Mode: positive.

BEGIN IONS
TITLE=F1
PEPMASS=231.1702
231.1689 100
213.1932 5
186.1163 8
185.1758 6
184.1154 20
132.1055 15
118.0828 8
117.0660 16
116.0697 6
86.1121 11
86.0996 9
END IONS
Composition C11H23N2O3+; not identified further. This scan alone may not settle the call. RT = 80 s

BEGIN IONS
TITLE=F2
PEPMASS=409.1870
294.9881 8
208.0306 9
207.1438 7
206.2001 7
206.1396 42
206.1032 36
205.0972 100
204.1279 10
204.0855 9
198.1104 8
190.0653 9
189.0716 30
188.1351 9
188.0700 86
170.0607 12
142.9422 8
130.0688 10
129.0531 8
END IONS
Best ion formula, uncertain: C22H25N4O4+. Estimated probability 0.87. RT = 80 s.
Peak formulas, by exact mass: 170.0607 C11H8NO+; 188.0700 C11H10NO2+; 190.0653 C14H8N+; 205.0972 C11H13N2O2+

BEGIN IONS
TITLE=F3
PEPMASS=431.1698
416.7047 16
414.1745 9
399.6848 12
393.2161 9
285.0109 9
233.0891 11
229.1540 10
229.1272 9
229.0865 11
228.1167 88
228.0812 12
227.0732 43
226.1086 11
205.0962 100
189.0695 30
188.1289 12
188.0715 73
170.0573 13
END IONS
Best ion formula, uncertain: C22H24N4NaO4+. Another ion of the same compound would help confirm this. Estimated probability 0.86. RT = 83 s.
Peak formulas, by exact mass: 188.0715 C11H10NO2+; 188.1289 C9H18NO3+; 226.1086 C11H16NO4+; 229.0865 C14H13O3+; 233.0891 C10H14N2NaO3+

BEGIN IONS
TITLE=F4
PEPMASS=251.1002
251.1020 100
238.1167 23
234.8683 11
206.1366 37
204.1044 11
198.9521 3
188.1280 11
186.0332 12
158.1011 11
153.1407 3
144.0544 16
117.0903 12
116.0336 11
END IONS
Best ion formula, uncertain: C10H16N2NaO4+. Another ion of the same compound would help confirm this. RT = 88 s

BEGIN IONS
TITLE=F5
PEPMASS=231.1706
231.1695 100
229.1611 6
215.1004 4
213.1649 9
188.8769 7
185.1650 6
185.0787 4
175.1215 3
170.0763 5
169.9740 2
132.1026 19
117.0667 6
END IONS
Best ion formula, uncertain: C11H23N2O3+. RT = 106 s

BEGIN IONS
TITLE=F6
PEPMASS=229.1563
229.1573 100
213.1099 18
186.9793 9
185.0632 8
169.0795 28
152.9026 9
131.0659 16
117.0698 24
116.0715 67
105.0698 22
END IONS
C11H21N2O3+; most likely C11H20N2O3 as [M+H]+. No structure assigned. Class: Carboxylic acids and derivatives. This scan alone may not settle the call. Estimated probability 0.91. RT = 111 s.
Peak formulas, by exact mass: 105.0698 C8H9+; 116.0715 C5H10NO2+; 117.0698 C9H9+; 229.1573 precursor

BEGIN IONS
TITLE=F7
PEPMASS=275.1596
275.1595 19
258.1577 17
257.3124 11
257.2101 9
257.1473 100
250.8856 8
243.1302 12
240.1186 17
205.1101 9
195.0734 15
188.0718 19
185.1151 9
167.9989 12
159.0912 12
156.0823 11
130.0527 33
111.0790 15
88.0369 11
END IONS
Tentatively N(2)-(3-hydroxy-3-methylhexanoyl)-glutamine, CCCC(C)(O)CC(=O)NC(CCC(N)=O)C(=O)O (C12H22N2O5, [M+H]+). This scan alone may not settle the call. Estimated probability 0.54. RT = 121 s.
Ranked candidates for C12H22N2O5 [M+H]+: N(2)-(3-hydroxy-3-methylhexanoyl)-glutamine, CCCC(C)(O)CC(=O)NC(CCC(N)=O)C(=O)O, p=0.54; none of these, p=0.46
Peak formulas, by exact mass: 111.0790 C7H11O+; 156.0823 C11H10N+; 159.0912 C10H11N2+; 257.1473 C12H21N2O4+ (H2O lost); 275.1595 precursor

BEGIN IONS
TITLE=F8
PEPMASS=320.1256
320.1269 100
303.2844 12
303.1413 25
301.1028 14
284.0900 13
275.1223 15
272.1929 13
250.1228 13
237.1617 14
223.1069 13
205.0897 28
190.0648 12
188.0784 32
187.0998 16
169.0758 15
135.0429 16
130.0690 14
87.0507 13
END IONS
No formula scored well. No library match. RT = 126 s

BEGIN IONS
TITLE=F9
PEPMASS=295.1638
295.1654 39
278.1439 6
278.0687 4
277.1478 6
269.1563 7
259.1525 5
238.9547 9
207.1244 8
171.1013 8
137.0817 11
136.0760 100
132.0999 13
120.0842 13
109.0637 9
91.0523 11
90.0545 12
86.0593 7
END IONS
Tentatively H-Tyr-Leu-OH, CC(C)CC(NC(=O)C(N)Cc1ccc(O)cc1)C(=O)O or a related isomer (C15H22N2O4, [M+H]+). Class: Carboxylic acids and derivatives. Estimated probability 0.67. RT = 127 s.
Ranked candidates for C15H22N2O4 [M+H]+: H-Tyr-Leu-OH, CC(C)CC(NC(=O)C(N)Cc1ccc(O)cc1)C(=O)O, p=0.09; CCCCC(NC(=O)C(N)Cc1ccc(O)cc1)C(=O)O, p=0.08; H-Tyr-Ile-OH, CCC(C)C(NC(=O)C(N)Cc1ccc(O)cc1)C(=O)O, p=0.06; none of these, p=0.77
Peak formulas, by exact mass: 86.0593 C4H8NO+; 90.0545 C3H8NO2+; 109.0637 C7H9O+; 136.0760 C8H10NO+; 171.1013 C9H15O3+; 295.1654 precursor

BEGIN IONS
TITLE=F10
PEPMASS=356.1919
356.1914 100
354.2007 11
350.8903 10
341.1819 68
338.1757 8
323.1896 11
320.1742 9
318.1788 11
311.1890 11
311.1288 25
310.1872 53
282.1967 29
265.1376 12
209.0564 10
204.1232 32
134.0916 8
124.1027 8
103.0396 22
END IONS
Neutral losses: 2 H2O to 320.1742, CH2O2 to 310.1872. No formula scored well. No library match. RT = 131 s

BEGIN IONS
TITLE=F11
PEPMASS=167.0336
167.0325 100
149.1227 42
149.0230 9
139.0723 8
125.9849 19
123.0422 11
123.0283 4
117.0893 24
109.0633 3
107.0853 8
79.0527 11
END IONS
Best ion formula, uncertain: C8H7O4+. RT = 131 s

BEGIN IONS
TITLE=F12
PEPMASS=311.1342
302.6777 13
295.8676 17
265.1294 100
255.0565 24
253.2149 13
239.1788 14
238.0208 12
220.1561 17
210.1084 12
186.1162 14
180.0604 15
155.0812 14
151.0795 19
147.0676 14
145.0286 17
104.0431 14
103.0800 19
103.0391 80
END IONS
Neutral losses: CH2O2 to 265.1294. No formula scored well. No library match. RT = 132 s

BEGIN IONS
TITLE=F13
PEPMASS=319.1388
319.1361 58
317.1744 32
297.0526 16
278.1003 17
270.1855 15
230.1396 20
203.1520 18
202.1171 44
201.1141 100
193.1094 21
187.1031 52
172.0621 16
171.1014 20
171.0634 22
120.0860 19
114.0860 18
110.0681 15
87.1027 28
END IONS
Best ion formula, uncertain: C12H24NaO8+. Another ion of the same compound would help confirm this. RT = 133 s

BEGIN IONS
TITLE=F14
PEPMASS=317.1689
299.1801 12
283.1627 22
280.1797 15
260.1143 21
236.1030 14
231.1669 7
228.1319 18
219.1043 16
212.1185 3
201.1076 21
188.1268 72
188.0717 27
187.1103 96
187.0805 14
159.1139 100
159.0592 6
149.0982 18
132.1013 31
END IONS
Best ion formula, uncertain: C14H25N2O6+. This scan alone may not settle the call. Estimated probability 0.75. RT = 134 s.
Ranked candidates for C14H24N2O6 [M+H]+: Mycosporine-lysine, COC1=C(NCCCCC(N)C(=O)O)CC(O)(CO)CC1=O, p=0.10; none of these, p=0.90
Peak formulas, by exact mass: 132.1013 C6H14NO2+; 159.1139 C7H15N2O2+; 187.1103 C13H15O+; 188.0717 C11H10NO2+; 188.1268 C9H18NO3+; 219.1043 C13H15O3+ (CH10N2O3 lost); 260.1143 C11H18NO6+ (C3H7N lost)

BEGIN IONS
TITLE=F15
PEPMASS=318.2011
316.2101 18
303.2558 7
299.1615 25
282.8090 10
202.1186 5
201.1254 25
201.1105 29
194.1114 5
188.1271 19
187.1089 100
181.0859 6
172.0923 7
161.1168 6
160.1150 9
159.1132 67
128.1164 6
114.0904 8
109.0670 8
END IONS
By mass alone: 128.1164 C6H14N3+. Tentative formulas, best first: C14H28N3O5+ 0.12. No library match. RT = 135 s

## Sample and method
Sample origin: Homo sapiens
Acquired on: maXis
Preparation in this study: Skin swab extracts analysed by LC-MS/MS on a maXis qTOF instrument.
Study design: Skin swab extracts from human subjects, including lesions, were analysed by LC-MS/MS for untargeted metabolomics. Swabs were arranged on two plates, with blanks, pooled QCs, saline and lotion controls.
Material: skin swab extract
Title: skin swabs
